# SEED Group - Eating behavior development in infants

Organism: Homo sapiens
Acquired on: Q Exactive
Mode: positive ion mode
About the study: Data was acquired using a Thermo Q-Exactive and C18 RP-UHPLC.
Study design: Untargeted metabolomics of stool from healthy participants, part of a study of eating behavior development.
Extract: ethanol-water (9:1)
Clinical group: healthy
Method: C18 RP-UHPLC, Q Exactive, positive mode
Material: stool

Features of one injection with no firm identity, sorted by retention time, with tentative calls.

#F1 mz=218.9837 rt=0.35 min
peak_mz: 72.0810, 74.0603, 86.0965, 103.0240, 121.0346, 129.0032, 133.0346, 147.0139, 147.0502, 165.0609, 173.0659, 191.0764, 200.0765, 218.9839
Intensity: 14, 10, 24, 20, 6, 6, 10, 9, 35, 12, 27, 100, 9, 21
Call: Tentative composition C7H4N2NaO3S+. The call may need more than this one scan. Much of the strong signal is not assigned to this ion.

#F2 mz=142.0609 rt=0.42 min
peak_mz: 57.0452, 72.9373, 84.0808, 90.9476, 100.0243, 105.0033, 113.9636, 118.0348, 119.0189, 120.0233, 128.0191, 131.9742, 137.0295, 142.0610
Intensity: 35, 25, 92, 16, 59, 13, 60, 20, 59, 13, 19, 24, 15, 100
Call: Tentative composition C5H8N3O2+. Much of the strong signal is not assigned to this ion.

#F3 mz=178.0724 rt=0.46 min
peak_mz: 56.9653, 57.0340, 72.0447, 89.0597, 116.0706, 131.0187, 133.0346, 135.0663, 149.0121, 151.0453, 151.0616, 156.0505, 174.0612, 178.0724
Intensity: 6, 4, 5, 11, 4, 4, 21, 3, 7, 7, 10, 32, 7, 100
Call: Tentative composition C7H8N5O+. Another ion of the same compound would help confirm this.

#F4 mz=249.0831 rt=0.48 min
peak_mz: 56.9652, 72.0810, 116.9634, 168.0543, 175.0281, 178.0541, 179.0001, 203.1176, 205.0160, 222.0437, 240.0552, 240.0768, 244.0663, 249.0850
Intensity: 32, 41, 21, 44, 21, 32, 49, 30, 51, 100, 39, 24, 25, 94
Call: Tentative composition C10H14N2NaO4+. Another ion of the same compound would help confirm this. Much of the strong signal is not assigned to this ion.

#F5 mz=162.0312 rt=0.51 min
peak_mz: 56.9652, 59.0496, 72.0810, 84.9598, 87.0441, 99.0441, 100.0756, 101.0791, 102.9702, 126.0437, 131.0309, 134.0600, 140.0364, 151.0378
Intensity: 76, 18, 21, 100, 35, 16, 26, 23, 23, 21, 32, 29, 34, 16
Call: Fragments with one fitting formula: 99.0441 C5H7O2+, 87.0441 C4H7O2+, 59.0496 C3H7O+. Formula: undetermined. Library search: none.

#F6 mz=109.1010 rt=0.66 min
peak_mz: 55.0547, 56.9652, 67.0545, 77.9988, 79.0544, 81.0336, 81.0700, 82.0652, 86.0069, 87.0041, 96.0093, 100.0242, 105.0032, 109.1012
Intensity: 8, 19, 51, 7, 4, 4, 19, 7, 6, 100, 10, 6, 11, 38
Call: Composition C8H13+; not identified further. A better scan would help confirm this. Much of the strong signal is not assigned to this ion.

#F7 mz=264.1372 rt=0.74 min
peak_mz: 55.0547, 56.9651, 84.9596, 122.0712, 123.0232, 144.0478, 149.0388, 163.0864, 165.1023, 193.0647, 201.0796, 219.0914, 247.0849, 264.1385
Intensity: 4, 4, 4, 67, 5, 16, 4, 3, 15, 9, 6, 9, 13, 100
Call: Fragments with one fitting formula: 55.0547 C4H7+. Formula candidates: C10H22N3O3S+ 0.27. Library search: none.

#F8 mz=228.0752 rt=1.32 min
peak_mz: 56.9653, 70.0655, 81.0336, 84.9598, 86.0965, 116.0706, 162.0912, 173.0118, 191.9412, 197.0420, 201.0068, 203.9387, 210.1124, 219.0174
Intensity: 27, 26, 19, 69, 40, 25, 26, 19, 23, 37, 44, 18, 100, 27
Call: Fragments with one fitting formula: 116.0706 C5H10NO2+, 81.0336 C5H5O+, 70.0655 C4H8N+. Formula: undetermined. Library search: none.

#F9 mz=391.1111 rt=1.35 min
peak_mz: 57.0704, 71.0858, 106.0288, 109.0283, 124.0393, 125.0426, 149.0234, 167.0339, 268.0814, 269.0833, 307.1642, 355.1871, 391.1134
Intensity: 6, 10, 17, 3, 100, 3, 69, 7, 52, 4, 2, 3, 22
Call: [M+H]+ of C18H18N2O8; a weak lead is O=C(OC1C(O)C(O)C(OC(=O)c2cccnc2)C(O)C1O)c1cccnc1 or something close to it. Likely class: Pyridines and derivatives. (p = 0.52).
Assigned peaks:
391.1134 C18H19N2O8+ precursor
268.0814 C12H14NO6+ (C6H5NO2 lost)
167.0339 C8H7O4+
149.0234 C8H5O3+
124.0393 C6H6NO2+
106.0288 C6H4NO+
71.0858 C5H11+
57.0704 C4H9+
Chance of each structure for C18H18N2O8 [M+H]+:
13% O=C(OC1C(O)C(O)C(OC(=O)c2cccnc2)C(O)C1O)c1cccnc1
4% O=C(OCC1OC(OC(=O)c2cccnc2)C(O)C(O)C1O)c1cccnc1 (in silico)
83% none of these

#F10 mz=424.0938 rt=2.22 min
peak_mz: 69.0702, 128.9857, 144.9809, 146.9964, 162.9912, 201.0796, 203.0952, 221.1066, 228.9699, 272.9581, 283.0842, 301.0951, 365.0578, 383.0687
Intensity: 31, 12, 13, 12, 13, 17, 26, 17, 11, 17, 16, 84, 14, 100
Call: Fragments with one fitting formula: 69.0702 C5H9+. Formula: undetermined. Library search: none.

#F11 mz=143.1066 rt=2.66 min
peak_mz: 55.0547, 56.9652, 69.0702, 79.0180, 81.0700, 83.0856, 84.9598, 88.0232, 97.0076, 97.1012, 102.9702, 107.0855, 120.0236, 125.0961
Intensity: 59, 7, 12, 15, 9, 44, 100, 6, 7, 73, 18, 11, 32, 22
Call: Composition C8H15O2+; not identified further. Possibly formed in the source. (p = 1.00).
Assigned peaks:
125.0961 C8H13O+ (H2O lost)
107.0855 C8H11+ (2 H2O lost)
97.1012 C7H13+ (CH2O2 lost)
83.0856 C6H11+ (C2H4O2 lost)
81.0700 C6H9+ (C2H6O2 lost)
69.0702 C5H9+ (C3H6O2 lost)
55.0547 C4H7+ (C4H8O2 lost)

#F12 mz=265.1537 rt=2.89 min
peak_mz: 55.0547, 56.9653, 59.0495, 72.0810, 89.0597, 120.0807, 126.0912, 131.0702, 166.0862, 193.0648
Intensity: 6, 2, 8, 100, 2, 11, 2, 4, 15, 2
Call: Likely Valylphenylalanine, CC(C)C(N)C(=O)NC(Cc1ccccc1)C(=O)O or a close isomer (C14H20N2O3, [M+H]+). Likely class: Carboxylic acids and derivatives. (p = 0.76).
Assigned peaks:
166.0862 C9H12NO2+ (C5H9NO lost)
131.0702 C6H11O3+ (C8H10N2 lost)
120.0807 C8H10N+ (C6H11NO3 lost)
72.0810 C4H10N+ (C10H11NO3 lost)
59.0495 C3H7O+
55.0547 C4H7+
Chance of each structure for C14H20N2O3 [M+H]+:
76% Valylphenylalanine, CC(C)C(N)C(=O)NC(Cc1ccccc1)C(=O)O
24% none of these

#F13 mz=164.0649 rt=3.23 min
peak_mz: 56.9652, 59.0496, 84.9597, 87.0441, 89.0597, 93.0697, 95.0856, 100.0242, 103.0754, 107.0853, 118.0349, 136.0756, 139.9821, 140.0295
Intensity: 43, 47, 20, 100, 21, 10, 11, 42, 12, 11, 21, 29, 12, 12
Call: Fragments with one fitting formula: 93.0697 C7H9+. Formula: undetermined. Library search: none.

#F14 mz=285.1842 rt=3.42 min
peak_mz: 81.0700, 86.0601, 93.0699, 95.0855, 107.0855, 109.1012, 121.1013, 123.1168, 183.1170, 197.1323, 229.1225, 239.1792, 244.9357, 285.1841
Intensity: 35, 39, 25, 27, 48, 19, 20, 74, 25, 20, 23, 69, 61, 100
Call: Mass differences fit CH2O2 to 239.1792, C4H8 to 229.1225. Fragments with one fitting formula: 123.1168 C9H15+, 121.1013 C9H13+, 109.1012 C8H13+, 107.0855 C8H11+, 95.0855 C7H11+, 93.0699 C7H9+, 81.0700 C6H9+. Formula: undetermined. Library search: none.

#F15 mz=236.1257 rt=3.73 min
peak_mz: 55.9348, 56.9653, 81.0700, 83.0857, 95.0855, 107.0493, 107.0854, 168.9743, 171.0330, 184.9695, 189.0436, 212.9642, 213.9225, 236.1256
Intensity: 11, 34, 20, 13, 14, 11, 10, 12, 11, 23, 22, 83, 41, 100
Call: Composition C11H19NNaO3+; not identified further. Another ion of the same compound would help confirm this. Much of the strong signal is not assigned to this ion.

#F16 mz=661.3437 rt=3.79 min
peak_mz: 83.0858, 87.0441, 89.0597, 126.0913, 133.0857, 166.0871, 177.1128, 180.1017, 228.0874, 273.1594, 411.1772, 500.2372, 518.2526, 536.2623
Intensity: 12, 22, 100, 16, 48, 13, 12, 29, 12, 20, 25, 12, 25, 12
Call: Fragments with one fitting formula: 166.0871 C9H12NO2+, 89.0597 C4H9O2+, 87.0441 C4H7O2+, 83.0858 C6H11+. Formula: undetermined. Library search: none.

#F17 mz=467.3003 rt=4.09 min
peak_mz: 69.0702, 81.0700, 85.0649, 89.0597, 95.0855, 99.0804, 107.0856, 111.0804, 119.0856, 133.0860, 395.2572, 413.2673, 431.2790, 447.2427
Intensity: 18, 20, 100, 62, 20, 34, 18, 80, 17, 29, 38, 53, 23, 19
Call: Ion C26H43O7+, likely [M+H]+ of C26H42O7; structure open. (p = 0.73).
Assigned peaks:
431.2790 C26H39O5+ (2 H2O lost)
413.2673 C26H37O4+ (3 H2O lost)
395.2572 C26H35O3+ (H8O4 lost)
119.0856 C9H11+
111.0804 C7H11O+
107.0856 C8H11+
99.0804 C6H11O+
95.0855 C7H11+
85.0649 C5H9O+
81.0700 C6H9+
69.0702 C5H9+

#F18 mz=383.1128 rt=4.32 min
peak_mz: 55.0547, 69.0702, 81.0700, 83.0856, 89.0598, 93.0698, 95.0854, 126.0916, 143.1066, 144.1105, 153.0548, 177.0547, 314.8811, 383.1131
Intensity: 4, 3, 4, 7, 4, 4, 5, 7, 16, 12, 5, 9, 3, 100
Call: Fragments with one fitting formula: 153.0548 C8H9O3+, 126.0916 C7H12NO+, 95.0854 C7H11+, 93.0698 C7H9+, 89.0598 C4H9O2+, 83.0856 C6H11+, 81.0700 C6H9+, 69.0702 C5H9+, 55.0547 C4H7+. Formula: undetermined. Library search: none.

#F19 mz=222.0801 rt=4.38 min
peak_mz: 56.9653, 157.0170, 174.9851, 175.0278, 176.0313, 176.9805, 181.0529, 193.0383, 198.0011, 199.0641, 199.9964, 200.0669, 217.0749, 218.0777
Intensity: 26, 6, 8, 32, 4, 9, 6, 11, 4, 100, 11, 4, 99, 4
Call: Likely calcium adduct ion: CaC10H16NO2+. (p = 0.53)

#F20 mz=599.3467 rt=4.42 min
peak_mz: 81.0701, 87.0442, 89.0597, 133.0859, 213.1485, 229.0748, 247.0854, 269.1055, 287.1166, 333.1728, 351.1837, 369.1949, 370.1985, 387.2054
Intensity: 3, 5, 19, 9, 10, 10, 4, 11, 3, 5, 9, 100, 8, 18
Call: Fragments with one fitting formula: 89.0597 C4H9O2+. Formula candidates: C28H57O9P2+ 0.18. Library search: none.

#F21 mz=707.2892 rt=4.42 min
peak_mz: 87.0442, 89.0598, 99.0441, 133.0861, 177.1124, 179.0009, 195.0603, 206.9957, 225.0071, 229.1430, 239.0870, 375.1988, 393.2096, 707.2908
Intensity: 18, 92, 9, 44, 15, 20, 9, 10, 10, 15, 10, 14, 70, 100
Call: Fragments with one fitting formula: 99.0441 C5H7O2+, 89.0598 C4H9O2+, 87.0442 C4H7O2+. Formula: undetermined. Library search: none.

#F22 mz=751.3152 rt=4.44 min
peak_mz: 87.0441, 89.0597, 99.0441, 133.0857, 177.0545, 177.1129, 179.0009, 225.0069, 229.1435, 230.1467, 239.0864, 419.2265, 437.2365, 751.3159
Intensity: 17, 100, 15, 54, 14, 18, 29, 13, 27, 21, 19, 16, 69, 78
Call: Fragments with one fitting formula: 99.0441 C5H7O2+, 89.0597 C4H9O2+, 87.0441 C4H7O2+. Formula: undetermined. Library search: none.

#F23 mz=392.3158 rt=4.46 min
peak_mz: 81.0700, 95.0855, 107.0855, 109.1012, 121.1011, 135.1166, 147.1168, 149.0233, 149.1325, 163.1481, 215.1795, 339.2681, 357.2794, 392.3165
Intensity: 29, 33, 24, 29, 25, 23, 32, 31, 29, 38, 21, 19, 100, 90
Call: [M+H]+ of C24H41NO3; a weak lead is CC(CCC(=O)O)C1CCC2C3C(O)CC4CC(N)CCC4(C)C3CCC12C or something close to it. Likely class: Steroids and steroid derivatives. (p = 0.50).
Assigned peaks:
392.3165 C24H42NO3+ precursor
357.2794 C24H37O2+ (H2O + NH3 lost)
339.2681 C24H35O+ (2 H2O + NH3 lost)
215.1795 C16H23+ (C8H19NO3 lost)
163.1481 C12H19+
149.1325 C11H17+
149.0233 C8H5O3+
147.1168 C11H15+
135.1166 C10H15+
121.1011 C9H13+
109.1012 C8H13+
107.0855 C8H11+
95.0855 C7H11+
81.0700 C6H9+
Chance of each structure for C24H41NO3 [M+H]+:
11% CC(CCC(=O)O)C1CCC2C3C(O)CC4CC(N)CCC4(C)C3CCC12C
8% CC(CCC(=O)O)C1CCC2C3CCC4CC(N)CCC4(C)C3CC(O)C12C
81% none of these

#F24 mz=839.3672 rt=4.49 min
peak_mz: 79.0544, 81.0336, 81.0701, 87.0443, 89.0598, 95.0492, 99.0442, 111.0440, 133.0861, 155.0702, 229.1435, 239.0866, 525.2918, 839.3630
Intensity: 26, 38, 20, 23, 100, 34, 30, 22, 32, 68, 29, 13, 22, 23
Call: Fragments with one fitting formula: 99.0442 C5H7O2+, 95.0492 C6H7O+, 89.0598 C4H9O2+, 87.0443 C4H7O2+, 81.0701 C6H9+, 81.0336 C5H5O+, 79.0544 C6H7+. Formula: undetermined. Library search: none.

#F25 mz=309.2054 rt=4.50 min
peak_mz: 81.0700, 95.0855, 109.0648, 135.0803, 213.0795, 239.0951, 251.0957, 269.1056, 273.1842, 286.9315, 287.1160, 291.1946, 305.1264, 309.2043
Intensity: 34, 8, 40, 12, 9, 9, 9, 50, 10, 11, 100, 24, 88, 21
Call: Composition C18H29O4+; not identified further. A better scan would help confirm this. Much of the strong signal is not assigned to this ion.

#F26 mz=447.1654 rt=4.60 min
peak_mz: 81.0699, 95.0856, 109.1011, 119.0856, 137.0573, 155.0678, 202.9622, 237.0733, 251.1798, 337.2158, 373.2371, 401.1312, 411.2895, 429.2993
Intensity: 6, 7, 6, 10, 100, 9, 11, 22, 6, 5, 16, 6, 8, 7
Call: Fragments with one fitting formula: 119.0856 C9H11+, 109.1011 C8H13+, 95.0856 C7H11+, 81.0699 C6H9+. Formula: undetermined. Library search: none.

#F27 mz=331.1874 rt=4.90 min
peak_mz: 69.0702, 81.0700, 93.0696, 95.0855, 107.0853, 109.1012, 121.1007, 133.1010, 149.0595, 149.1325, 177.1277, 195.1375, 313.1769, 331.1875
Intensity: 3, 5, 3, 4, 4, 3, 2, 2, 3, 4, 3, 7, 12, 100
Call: Tentative composition C18H28NaO4+. (p = 0.86).
Assigned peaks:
331.1875 C18H28NaO4+ precursor
313.1769 C18H26NaO3+ (H2O lost)
195.1375 C12H19O2+ (C6H9NaO2 lost)
177.1277 C12H17O+ (C6H11NaO3 lost)
149.1325 C11H17+ (C7H11NaO4 lost)
149.0595 C9H9O2+ (C9H19NaO2 lost)
121.1007 C9H13+
109.1012 C8H13+
107.0853 C8H11+
95.0855 C7H11+
93.0696 C7H9+
81.0700 C6H9+
69.0702 C5H9+
Chance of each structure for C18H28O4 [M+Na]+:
10% 5-O-Methylembelin, CCCCCCCCCCCC1=C(O)C(=O)C=C(OC)C1=O
90% none of these

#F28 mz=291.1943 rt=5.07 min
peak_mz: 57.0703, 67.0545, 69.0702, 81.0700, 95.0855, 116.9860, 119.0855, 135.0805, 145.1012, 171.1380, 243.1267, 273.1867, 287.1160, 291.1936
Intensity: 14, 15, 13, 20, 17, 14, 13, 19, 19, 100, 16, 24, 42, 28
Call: Tentative composition C18H27O3+. (p = 0.86).
Assigned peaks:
291.1936 C18H27O3+ precursor
171.1380 C10H19O2+ (C8H8O lost)
145.1012 C11H13+ (C7H14O3 lost)
135.0805 C9H11O+ (C9H16O2 lost)
119.0855 C9H11+ (C9H16O3 lost)
95.0855 C7H11+ (C11H16O3 lost)
81.0700 C6H9+
69.0702 C5H9+
67.0545 C5H7+
57.0703 C4H9+
Chance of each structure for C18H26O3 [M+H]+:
35% oxabolone, CC12CCC3C4CCC(=O)C(O)=C4CCC3C1CCC2O
65% none of these

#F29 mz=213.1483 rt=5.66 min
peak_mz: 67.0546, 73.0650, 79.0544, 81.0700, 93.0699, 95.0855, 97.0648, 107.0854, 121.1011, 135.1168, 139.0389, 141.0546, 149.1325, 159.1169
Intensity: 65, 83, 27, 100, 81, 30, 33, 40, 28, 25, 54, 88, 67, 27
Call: Ion C12H21O3+, likely [M+H]+ of C12H20O3; structure open. (p = 0.74).
Assigned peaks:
159.1169 C12H15+ (3 H2O lost)
149.1325 C11H17+ (CH2O2 + H2O lost)
141.0546 C7H9O3+ (C5H12 lost)
135.1168 C10H15+ (C2H6O3 lost)
121.1011 C9H13+ (C3H8O3 lost)
107.0854 C8H11+ (C4H10O3 lost)
97.0648 C6H9O+ (C6H12O2 lost)
95.0855 C7H11+ (C5H10O3 lost)
93.0699 C7H9+ (C5H12O3 lost)
81.0700 C6H9+ (C6H12O3 lost)
79.0544 C6H7+ (C6H14O3 lost)
73.0650 C4H9O+ (C8H12O2 lost)
67.0546 C5H7+ (C7H14O3 lost)
